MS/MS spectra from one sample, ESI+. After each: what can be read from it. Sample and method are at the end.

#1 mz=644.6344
133.0866|7; 177.1156|4; 264.2672|13; 266.2862|8 C18H36N+; 278.2848|100 C19H36N+; 282.2757|5; 296.2969|19 C19H38NO+; 370.3560|4; 459.2817|15; 626.6251|34 C43H80NO+ (loss of H2O); 642.5674|4
Tentative composition C43H82NO2+. This scan alone may not settle the call. Estimated probability 0.83. Retention 8.6 min.

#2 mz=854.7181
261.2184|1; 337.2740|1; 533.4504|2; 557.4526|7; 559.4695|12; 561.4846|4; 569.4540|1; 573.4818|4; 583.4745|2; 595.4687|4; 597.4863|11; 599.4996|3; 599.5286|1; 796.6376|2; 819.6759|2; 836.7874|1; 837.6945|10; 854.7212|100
Tentative composition C54H96NO6+. This scan alone may not settle the call. Retention 9.7 min.

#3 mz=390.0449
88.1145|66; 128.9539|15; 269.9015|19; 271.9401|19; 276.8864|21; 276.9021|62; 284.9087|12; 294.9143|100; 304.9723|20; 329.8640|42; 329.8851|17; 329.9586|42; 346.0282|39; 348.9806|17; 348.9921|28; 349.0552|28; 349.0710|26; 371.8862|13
Likely inorganic or metal-containing ion. Estimated probability 0.65. Retention 13.9 min.

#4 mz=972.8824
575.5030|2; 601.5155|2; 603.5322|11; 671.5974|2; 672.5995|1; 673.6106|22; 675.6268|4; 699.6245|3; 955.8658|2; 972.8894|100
Tentative composition C62H116NO6+. What was isolated is the M+2 isotope of that ion. Retention 11.1 min.

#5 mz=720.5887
317.2109|5 C20H29O3+; 335.2193|5; 369.3527|100 C27H45+; 579.5316|11; 703.5739|6; 720.5919|73 C47H78NO4+ (precursor)
[M+NH4]+ of C47H74O4; best candidate, uncertain: CCCCCC(O)C=CC1C(=O)C=CC1CC=CCCCC(=O)OC1CCC2(C)C(=CCC3C2CCC2(C)C(C(C)CCCC(C)C)CCC32)C1. Likely class: Steroids and steroid derivatives. Estimated probability 0.61. Retention 9.2 min.
Ranked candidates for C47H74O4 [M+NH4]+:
CCCCCC(O)C=CC1C(=O)C=CC1CC=CCCCC(=O)OC1CCC2(C)C(=CCC3C2CCC2(C)C(C(C)CCCC(C)C)CCC32)C1, p=0.61
something else, p=0.39

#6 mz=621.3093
159.0731|2; 215.1465|4; 223.0515|5; 243.1768|2 C17H23O+; 271.2060|3 C19H27O+; 279.1128|8 C8H25O6P2+; 335.1704|4; 413.2744|3; 424.4004|3; 453.1167|10; 509.1859|23 C25H35O7P2+; 509.2078|3; 526.2123|7; 538.2637|2; 556.2578|2; 565.2520|9 C29H43O7P2+ (loss of C4H8); 586.3008|2; 621.3110|100 C33H51O7P2+ (precursor)
Tentative composition C33H51O7P2+. Estimated probability 0.70. Retention 4.7 min.
Ranked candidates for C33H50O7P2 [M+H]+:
CC(C)(C)c1ccc(OP2OCC3(CO2)COP(=O)(Oc2ccc(C(C)(C)C)cc2C(C)(C)C)OC3)c(C(C)(C)C)c1, p=0.19
CC(C)(C)c1ccc(OP2OCC3(CO2)COP(Oc2cc(O)c(C(C)(C)C)cc2C(C)(C)C)OC3)c(C(C)(C)C)c1 (in silico), p=0.04
something else, p=0.77

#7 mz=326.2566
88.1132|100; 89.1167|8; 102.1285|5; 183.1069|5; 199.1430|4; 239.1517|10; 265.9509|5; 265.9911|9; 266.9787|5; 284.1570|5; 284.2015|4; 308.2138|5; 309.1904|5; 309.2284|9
Small ions: 88.1132 C5H14N+. Retention 12.2 min.

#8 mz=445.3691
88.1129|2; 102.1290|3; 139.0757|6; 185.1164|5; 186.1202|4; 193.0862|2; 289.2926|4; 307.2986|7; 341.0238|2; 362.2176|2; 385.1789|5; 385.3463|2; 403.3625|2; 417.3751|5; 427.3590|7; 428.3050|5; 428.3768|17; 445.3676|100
Tentative composition C29H49O3+. The call may need more than this one scan. Retention 12.4 min.

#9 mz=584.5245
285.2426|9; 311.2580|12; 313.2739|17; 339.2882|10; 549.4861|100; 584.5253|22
Tentative composition C35H70NO5+. The call may need more than this one scan. Retention 7.5 min.

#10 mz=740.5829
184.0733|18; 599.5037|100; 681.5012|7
Tentative formulas, best first: C46H78NO6+, score 0.49. Retention 6.0 min.

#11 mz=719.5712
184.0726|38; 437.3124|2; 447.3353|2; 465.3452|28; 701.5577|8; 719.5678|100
Tentative composition C39H80N2O7P+. This scan alone may not settle the call. Retention 4.8 min.

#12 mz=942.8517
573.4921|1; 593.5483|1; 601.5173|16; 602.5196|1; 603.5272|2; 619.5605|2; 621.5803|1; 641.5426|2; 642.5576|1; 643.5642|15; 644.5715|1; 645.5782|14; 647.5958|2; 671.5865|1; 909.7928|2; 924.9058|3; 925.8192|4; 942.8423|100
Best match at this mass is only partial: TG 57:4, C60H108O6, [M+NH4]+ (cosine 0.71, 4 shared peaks). Retention 10.8 min.

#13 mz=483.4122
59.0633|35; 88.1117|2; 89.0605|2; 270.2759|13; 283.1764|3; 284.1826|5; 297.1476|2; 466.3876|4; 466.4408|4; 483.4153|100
Precursor loses NH3 to 466.3876. Small ions: 89.0605 C4H9O2+, 88.1117 C5H14N+. Retention 5.6 min.

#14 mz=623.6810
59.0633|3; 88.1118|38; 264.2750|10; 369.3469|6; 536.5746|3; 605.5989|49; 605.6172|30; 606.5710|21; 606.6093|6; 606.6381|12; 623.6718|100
Likely inorganic or metal-containing ion. Estimated probability 0.65. Retention 8.8 min.

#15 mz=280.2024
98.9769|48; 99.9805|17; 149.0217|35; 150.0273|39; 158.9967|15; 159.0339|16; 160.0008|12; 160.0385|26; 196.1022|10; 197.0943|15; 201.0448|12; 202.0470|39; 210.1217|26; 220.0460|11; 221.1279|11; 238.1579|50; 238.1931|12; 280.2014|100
Precursor loses C2H2O to 238.1931. Retention 10.8 min.

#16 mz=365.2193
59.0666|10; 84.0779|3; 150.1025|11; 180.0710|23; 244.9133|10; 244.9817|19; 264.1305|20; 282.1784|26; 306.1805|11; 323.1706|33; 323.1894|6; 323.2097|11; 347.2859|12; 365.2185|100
Precursor loses C2H2O to 323.2097. Small ions: 150.1025 C8H12N3+. Retention 4.6 min.

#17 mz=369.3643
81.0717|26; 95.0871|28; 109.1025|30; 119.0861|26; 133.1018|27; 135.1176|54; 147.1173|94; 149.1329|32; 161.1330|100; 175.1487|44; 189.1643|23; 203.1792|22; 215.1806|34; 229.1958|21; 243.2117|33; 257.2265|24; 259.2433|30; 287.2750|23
Small ions: 161.1330 C12H17+, 149.1329 C11H17+, 147.1173 C11H15+, 135.1176 C10H15+, 133.1018 C10H13+, 119.0861 C9H11+, 109.1025 C8H13+. Retention 5.9 min.

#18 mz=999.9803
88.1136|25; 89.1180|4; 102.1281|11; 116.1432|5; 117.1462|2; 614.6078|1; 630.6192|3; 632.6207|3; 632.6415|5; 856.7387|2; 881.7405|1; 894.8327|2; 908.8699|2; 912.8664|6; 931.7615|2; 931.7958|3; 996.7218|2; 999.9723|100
Small ions: 116.1432 C7H18N+, 102.1281 C6H16N+. Retention 10.5 min.

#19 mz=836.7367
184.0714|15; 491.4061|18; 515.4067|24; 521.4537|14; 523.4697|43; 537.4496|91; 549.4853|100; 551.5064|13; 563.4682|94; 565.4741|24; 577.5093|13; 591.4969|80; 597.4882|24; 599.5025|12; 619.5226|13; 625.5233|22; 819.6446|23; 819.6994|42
Tentative composition C51H98NO7+. This scan alone may not settle the call. Retention 9.2 min.

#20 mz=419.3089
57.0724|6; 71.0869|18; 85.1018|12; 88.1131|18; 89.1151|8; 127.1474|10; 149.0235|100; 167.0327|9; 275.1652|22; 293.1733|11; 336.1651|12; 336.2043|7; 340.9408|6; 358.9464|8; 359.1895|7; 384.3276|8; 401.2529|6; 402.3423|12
Small ions: 88.1131 C5H14N+, 85.1018 C6H13+. Retention 11.7 min.

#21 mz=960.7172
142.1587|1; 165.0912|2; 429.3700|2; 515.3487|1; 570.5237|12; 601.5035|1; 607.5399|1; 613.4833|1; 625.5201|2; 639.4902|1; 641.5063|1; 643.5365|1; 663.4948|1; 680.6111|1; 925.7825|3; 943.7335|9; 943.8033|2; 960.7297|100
Small ions: 142.1587 C9H20N+. Retention 9.2 min.

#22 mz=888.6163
184.0731|11 C5H15NO4P+; 611.5413|7 C41H71O3+; 830.5694|100 C48H81NO8P+ (loss of C3H6O); 888.6220|24 C51H87NO9P+ (precursor)
Tentative composition C51H87NO9P+. This ion alone may not settle the call. Estimated probability 0.54. Retention 5.7 min.

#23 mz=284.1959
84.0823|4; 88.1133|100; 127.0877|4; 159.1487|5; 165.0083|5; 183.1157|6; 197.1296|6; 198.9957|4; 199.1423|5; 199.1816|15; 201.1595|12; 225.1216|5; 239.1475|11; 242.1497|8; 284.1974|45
Tentative formulas, best first: C14H26N3O3+, score 0.70. If right, neutral C14H25N3O3, [M+H]+. Assuming C14H26N3O3+: main product ions: 242.1497 C11H20N3O3+, 201.1595 C10H21N2O2+, 199.1816 C11H23N2O+, 197.1296 C10H17N2O2+, 127.0877 C6H11N2O+, 88.1133 C5H14N+. Retention 14.5 min.

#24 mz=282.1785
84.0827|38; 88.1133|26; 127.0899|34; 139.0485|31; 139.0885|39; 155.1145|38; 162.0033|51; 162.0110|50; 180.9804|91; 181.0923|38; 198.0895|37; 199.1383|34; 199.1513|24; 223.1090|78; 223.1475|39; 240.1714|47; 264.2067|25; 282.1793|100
Small ions: 88.1133 C5H14N+. Retention 8.6 min.

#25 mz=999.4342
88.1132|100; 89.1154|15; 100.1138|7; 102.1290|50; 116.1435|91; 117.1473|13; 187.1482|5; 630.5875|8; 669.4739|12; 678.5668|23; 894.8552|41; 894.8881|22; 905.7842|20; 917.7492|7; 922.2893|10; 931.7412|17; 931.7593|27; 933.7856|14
Small ions: 116.1435 C7H18N+, 102.1290 C6H16N+, 88.1132 C5H14N+. Retention 10.5 min.

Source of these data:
Sample metadata: method: reversed-phase LC-MS, positive mode, QTOF; run type: pooled QC
Project: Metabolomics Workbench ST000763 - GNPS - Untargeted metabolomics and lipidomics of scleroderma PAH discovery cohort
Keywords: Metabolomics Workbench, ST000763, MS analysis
